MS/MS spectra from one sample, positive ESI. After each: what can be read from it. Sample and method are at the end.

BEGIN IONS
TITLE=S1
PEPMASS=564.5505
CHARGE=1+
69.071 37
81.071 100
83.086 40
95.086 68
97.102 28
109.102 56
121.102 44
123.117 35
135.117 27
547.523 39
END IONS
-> Best ion formula, uncertain: C40H70N+. tR 1444 s.
Assigned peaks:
  69.071 C5H9+
  81.071 C6H9+
  83.086 C6H11+
  95.086 C7H11+
  97.102 C7H13+
  109.102 C8H13+
  121.102 C9H13+
  123.117 C9H15+
  135.117 C10H15+

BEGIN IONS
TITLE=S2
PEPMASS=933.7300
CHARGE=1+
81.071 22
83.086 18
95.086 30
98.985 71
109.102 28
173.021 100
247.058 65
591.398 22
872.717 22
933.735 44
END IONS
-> Low-mass fragments fit 109.102 C8H13+, 95.086 C7H11+, 83.086 C6H11+, 81.071 C6H9+. No confident formula. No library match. tR 1547 s.

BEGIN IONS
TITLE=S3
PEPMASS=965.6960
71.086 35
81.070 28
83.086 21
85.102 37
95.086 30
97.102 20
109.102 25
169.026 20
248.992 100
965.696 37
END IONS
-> Low-mass fragments fit 109.102 C8H13+, 97.102 C7H13+, 95.086 C7H11+, 85.102 C6H13+, 83.086 C6H11+, 81.070 C6H9+, 71.086 C5H11+. No confident formula. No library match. tR 1506 s.

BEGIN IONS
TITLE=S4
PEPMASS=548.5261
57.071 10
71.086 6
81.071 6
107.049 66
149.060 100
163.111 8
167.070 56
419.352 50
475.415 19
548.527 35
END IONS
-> Low-mass fragments fit 107.049 C7H7O+, 81.071 C6H9+, 71.086 C5H11+. No confident formula. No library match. tR 1484 s.

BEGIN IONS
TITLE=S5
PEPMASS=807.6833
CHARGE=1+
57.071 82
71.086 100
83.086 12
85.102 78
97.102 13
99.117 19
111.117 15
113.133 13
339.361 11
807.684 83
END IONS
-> [M+H]+ of C46H95O8P; a weak lead is 3-[glycerolylphosphonyl]-[1,2-di-phytanyl]glycerol, CC(C)CCCC(C)CCCC(C)CCCC(C)CCOCC(COP(=O)(O)OCC(O)CO)OCCC(C)CCCC(C)CCCC(C)CCCC(C)C or something close to it. tR 1549 s.
Possible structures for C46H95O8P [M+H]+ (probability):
  3-[glycerolylphosphonyl]-[1,2-di-phytanyl]glycerol, CC(C)CCCC(C)CCCC(C)CCCC(C)CCOCC(COP(=O)(O)OCC(O)CO)OCCC(C)CCCC(C)CCCC(C)CCCC(C)C (0.42)
  not listed (0.58)
Assigned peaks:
  57.071 C4H9+
  71.086 C5H11+
  83.086 C6H11+
  85.102 C6H13+
  97.102 C7H13+
  99.117 C7H15+
  111.117 C8H15+
  113.133 C8H17+
  807.684 precursor

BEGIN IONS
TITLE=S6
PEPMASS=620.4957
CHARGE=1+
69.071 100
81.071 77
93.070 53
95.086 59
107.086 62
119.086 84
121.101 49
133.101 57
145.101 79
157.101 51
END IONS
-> Low-mass fragments fit 157.101 C12H13+, 145.101 C11H13+, 133.101 C10H13+, 121.101 C9H13+, 119.086 C9H11+, 107.086 C8H11+, 95.086 C7H11+, 93.070 C7H9+, 81.071 C6H9+, 69.071 C5H9+. No confident formula. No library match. tR 1441 s.

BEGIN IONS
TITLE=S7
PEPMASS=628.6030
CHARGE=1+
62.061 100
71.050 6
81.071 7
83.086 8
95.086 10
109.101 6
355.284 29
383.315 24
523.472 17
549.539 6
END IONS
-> Ranked ion formulas (unconfirmed): C42H78NO2+, score 0.59. If C42H78NO2+: assigned ions: 109.101 C8H13+, 95.086 C7H11+, 83.086 C6H11+, 81.071 C6H9+, 71.050 C4H7O+. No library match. tR 1539 s.

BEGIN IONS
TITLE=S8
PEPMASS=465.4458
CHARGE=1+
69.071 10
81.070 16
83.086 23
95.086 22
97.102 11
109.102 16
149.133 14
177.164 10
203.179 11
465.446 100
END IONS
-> Best ion formula, uncertain: C34H57+. tR 1441 s.
Assigned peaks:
  69.071 C5H9+
  81.070 C6H9+
  83.086 C6H11+
  95.086 C7H11+
  97.102 C7H13+
  109.102 C8H13+
  149.133 C11H17+
  177.164 C13H21+
  203.179 C15H23+
  465.446 precursor

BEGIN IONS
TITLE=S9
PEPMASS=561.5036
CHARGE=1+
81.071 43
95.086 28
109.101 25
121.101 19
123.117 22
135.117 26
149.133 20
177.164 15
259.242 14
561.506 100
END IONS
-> Best ion formula, uncertain: C40H65O+. tR 1474 s.
Possible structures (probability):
  CC(C)=CCCC(C)=CCCC(C)=CCCC(C)=CC=CC=C(C)CCC=C(C)CCC1=C(C)CCC(O)C1(C)C as [M+H]+ (0.07)
  CC(=CCO)CCC=C(C)CCC=C(C)CCC=C(C)CCC=C(C)CCC=C(C)CCC=C(C)CCC1OC1(C)C as [M+H-H2O]+ (0.04)
  not listed (0.89)
Assigned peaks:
  81.071 C6H9+
  95.086 C7H11+
  109.101 C8H13+
  121.101 C9H13+
  123.117 C9H15+
  135.117 C10H15+
  149.133 C11H17+
  177.164 C13H21+
  561.506 precursor

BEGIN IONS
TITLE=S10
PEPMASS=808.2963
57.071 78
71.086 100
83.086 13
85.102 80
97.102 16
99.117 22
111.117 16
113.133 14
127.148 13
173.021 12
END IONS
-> Low-mass fragments fit 127.148 C9H19+, 113.133 C8H17+, 111.117 C8H15+, 99.117 C7H15+, 97.102 C7H13+, 85.102 C6H13+, 83.086 C6H11+, 71.086 C5H11+. No confident formula. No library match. tR 1487 s.

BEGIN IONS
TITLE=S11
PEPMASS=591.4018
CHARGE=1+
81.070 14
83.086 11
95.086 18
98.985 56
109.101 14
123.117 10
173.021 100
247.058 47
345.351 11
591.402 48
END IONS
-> Best ion formula, uncertain: C31H60O8P+. tR 1479 s.
Assigned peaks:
  81.070 C6H9+
  83.086 C6H11+
  95.086 C7H11+
  98.985 H4O4P+
  109.101 C8H13+
  123.117 C9H15+
  173.021 C3H10O6P+
  591.402 precursor

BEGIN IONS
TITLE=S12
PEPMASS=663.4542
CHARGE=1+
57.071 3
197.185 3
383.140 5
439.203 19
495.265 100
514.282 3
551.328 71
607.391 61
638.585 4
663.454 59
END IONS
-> Best ion formula, uncertain: C42H64O4P+. The call may need more than this one scan. tR 1521 s.

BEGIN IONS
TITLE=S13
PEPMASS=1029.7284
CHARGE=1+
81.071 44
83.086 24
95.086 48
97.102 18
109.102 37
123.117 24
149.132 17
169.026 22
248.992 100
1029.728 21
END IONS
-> Low-mass fragments fit 123.117 C9H15+, 109.102 C8H13+, 97.102 C7H13+, 95.086 C7H11+, 83.086 C6H11+, 81.071 C6H9+. No confident formula. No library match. tR 1443 s.

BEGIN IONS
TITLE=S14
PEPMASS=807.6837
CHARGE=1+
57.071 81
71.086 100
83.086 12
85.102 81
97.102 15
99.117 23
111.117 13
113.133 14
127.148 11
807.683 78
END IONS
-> [M+H]+ of C46H95O8P; a weak lead is 3-[glycerolylphosphonyl]-[1,2-di-phytanyl]glycerol, CC(C)CCCC(C)CCCC(C)CCCC(C)CCOCC(COP(=O)(O)OCC(O)CO)OCCC(C)CCCC(C)CCCC(C)CCCC(C)C or something close to it. tR 1491 s.
Possible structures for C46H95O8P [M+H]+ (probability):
  3-[glycerolylphosphonyl]-[1,2-di-phytanyl]glycerol, CC(C)CCCC(C)CCCC(C)CCCC(C)CCOCC(COP(=O)(O)OCC(O)CO)OCCC(C)CCCC(C)CCCC(C)CCCC(C)C (0.42)
  not listed (0.58)
Assigned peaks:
  57.071 C4H9+
  71.086 C5H11+
  83.086 C6H11+
  85.102 C6H13+
  97.102 C7H13+
  99.117 C7H15+
  111.117 C8H15+
  113.133 C8H17+
  127.148 C9H19+
  807.683 precursor

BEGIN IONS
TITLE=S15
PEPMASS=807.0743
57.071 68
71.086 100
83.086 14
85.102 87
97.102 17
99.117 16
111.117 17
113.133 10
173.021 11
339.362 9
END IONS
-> Low-mass fragments fit 113.133 C8H17+, 111.117 C8H15+, 99.117 C7H15+, 97.102 C7H13+, 85.102 C6H13+, 83.086 C6H11+, 71.086 C5H11+, 57.071 C4H9+. No confident formula. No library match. tR 1495 s.

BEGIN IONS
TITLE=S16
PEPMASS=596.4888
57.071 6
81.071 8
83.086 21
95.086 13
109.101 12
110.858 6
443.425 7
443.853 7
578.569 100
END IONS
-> Best ion formula, uncertain: C35H66NO6+. Some main peaks are unassigned, so the spectrum may be mixed. tR 1534 s.

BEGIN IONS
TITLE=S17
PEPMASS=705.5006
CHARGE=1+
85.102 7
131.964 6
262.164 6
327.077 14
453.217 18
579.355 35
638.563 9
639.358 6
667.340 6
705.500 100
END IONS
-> Low-mass fragments fit 85.102 C6H13+. No confident formula. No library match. tR 1508 s.

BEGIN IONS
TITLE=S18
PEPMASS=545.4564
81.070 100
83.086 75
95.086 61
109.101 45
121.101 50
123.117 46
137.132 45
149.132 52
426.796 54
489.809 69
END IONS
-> Best ion formula, uncertain: C35H61O4+. tR 1461 s.
Assigned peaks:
  81.070 C6H9+
  83.086 C6H11+
  95.086 C7H11+
  109.101 C8H13+
  121.101 C9H13+
  123.117 C9H15+
  149.132 C11H17+

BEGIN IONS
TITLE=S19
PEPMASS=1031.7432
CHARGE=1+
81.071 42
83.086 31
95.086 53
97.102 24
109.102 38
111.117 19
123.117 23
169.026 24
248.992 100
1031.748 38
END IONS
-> Low-mass fragments fit 123.117 C9H15+, 111.117 C8H15+, 109.102 C8H13+, 97.102 C7H13+, 95.086 C7H11+, 83.086 C6H11+, 81.071 C6H9+. No confident formula. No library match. tR 1535 s.

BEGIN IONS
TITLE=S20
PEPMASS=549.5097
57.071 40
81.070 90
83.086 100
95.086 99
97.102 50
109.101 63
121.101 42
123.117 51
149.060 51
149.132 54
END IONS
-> Low-mass fragments fit 123.117 C9H15+, 121.101 C9H13+, 109.101 C8H13+, 97.102 C7H13+, 95.086 C7H11+, 83.086 C6H11+, 81.070 C6H9+. No confident formula. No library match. tR 1525 s.

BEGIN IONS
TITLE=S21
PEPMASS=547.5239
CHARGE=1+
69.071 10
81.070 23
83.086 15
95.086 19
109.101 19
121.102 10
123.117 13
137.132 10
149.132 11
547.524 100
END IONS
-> Ranked ion formulas (unconfirmed): C40H67+, score 0.79. If C40H67+: peaks explained: 149.132 C11H17+, 137.132 C10H17+, 123.117 C9H15+, 121.102 C9H13+, 109.101 C8H13+, 95.086 C7H11+, 83.086 C6H11+, 81.070 C6H9+, 69.071 C5H9+. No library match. tR 1488 s.

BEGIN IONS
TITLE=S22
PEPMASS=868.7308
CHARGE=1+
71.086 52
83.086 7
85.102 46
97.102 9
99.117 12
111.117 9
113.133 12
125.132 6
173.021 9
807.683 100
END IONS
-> Low-mass fragments fit 125.132 C9H17+, 113.133 C8H17+, 111.117 C8H15+, 99.117 C7H15+, 97.102 C7H13+, 85.102 C6H13+, 83.086 C6H11+, 71.086 C5H11+. No confident formula. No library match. tR 1483 s.

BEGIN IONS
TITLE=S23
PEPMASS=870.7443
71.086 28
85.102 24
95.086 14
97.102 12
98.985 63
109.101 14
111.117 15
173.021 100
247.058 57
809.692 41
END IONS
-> Low-mass fragments fit 111.117 C8H15+, 109.101 C8H13+, 97.102 C7H13+, 95.086 C7H11+, 85.102 C6H13+, 71.086 C5H11+. No confident formula. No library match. tR 1481 s.

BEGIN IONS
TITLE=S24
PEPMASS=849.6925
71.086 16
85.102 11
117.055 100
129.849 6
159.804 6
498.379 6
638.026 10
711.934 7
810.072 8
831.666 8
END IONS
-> Low-mass fragments fit 117.055 C5H9O3+, 85.102 C6H13+, 71.086 C5H11+. No confident formula. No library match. tR 1508 s.

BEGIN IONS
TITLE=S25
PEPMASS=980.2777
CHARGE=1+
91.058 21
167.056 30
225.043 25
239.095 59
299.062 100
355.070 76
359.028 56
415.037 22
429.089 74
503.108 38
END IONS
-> Likely siloxane background ion. tR 1536 s.

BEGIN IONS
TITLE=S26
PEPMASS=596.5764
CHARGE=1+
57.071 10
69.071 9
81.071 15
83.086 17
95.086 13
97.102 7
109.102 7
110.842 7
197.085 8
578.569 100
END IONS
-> Best ion formula, uncertain: C41H74NO+. tR 1534 s.
Assigned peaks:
  57.071 C4H9+
  69.071 C5H9+
  81.071 C6H9+
  83.086 C6H11+
  95.086 C7H11+
  97.102 C7H13+
  109.102 C8H13+
  578.569 C41H72N+ loss of H2O

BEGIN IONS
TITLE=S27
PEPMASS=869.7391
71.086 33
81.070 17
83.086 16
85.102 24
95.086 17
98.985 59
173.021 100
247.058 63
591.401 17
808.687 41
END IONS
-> Low-mass fragments fit 95.086 C7H11+, 85.102 C6H13+, 83.086 C6H11+, 81.070 C6H9+, 71.086 C5H11+. No confident formula. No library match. tR 1477 s.

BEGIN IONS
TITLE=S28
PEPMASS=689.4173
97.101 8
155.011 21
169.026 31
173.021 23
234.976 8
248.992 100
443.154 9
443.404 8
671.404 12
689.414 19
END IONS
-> Low-mass fragments fit 97.101 C7H13+. No confident formula. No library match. tR 1503 s.

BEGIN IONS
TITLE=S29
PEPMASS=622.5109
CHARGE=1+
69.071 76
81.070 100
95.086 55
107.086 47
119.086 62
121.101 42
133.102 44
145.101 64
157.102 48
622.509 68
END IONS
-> Low-mass fragments fit 157.102 C12H13+, 133.102 C10H13+, 121.101 C9H13+, 119.086 C9H11+, 107.086 C8H11+, 95.086 C7H11+, 81.070 C6H9+. No confident formula. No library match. tR 1452 s.

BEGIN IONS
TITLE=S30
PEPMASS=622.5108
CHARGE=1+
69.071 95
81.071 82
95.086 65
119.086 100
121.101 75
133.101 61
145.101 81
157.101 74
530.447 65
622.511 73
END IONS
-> Low-mass fragments fit 133.101 C10H13+, 121.101 C9H13+, 119.086 C9H11+, 95.086 C7H11+, 81.071 C6H9+, 69.071 C5H9+. No confident formula. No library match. tR 1503 s.

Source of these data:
Species: Natronolimnobius baerhuensis
Acquired on: Q Exactive
Study design: Intact polar lipids of haloarchaea isolated from hypersaline lakes were profiled by LC-MS/MS. Each species or strain was run once, so the design compares organisms without replicates.
Material: archaeal cells, intact polar lipids
Strain: JCM 12253
Study: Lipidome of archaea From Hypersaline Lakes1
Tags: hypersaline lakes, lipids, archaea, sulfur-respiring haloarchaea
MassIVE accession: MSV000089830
